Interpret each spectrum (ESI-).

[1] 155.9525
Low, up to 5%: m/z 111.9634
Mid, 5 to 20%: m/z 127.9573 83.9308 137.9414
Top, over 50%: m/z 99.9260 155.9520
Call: Likely inorganic or metal-containing ion. Confidence 0.80.

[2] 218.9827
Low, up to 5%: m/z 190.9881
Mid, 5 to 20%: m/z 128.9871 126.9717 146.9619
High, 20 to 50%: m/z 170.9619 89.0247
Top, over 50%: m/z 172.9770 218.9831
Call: Likely inorganic or metal-containing ion. Confidence 0.80.

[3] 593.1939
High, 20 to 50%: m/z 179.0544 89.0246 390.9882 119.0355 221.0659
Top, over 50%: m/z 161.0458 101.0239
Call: Tentative composition C21H37O19-. Confidence 0.68.
Peak assignments: 89.0246 C3H5O3- | 101.0239 C4H5O3- | 119.0355 C4H7O4- | 161.0458 C6H9O5-

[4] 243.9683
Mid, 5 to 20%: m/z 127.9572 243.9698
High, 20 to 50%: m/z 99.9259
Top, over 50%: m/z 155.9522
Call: Likely inorganic or metal-containing ion. Confidence 0.80.

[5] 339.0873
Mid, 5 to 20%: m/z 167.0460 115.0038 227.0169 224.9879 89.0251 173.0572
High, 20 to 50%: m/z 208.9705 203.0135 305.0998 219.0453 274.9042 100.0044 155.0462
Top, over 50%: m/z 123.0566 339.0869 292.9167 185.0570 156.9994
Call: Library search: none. Formula: undetermined. Precursor loses H2S to 305.0998. Fragments with one fitting formula: 173.0572 C6H9N2O4-, 155.0462 C6H7N2O3-, 123.0566 C6H7N2O-, 115.0038 C4H3O4-, 100.0044 C3H2NO3-, 89.0251 C3H5O3-.

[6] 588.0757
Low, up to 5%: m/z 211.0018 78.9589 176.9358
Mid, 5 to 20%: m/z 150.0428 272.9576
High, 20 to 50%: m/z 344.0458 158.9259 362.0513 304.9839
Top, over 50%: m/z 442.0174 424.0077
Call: [M-H]- of C16H25N5O15P2; a weak lead is GDP-L-fucose, CC1OC(OP(=O)(O)OP(=O)(O)OCC2OC(n3cnc4c(=O)[nH]c(N)nc43)C(O)C2O)C(O)C(O)C1O or something close to it. Likely class: Purine nucleotides. Confidence 0.60.
Ranked candidates for C16H25N5O15P2 [M-H]-: GDP-L-fucose, CC1OC(OP(=O)(O)OP(=O)(O)OCC2OC(n3cnc4c(=O)[nH]c(N)nc43)C(O)C2O)C(O)C(O)C1O, p=0.60 | something else, p=0.40
Peak assignments: 78.9589 O3P- | 150.0428 C5H4N5O- | 211.0018 C5H8O7P- | 424.0077 C10H12N5O10P2- | 442.0174 C10H14N5O11P2-

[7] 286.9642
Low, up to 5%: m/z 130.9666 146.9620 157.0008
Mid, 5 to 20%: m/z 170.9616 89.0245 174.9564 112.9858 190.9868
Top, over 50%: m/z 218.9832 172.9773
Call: Likely inorganic or metal-containing ion. Confidence 0.65.

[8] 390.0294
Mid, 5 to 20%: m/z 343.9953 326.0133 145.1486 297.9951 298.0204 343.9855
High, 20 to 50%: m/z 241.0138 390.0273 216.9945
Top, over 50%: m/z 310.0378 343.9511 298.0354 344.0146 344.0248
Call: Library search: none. Formula: undetermined. Precursor loses CH2O2 to 344.0248, CH2O2 + H2O to 326.0133.
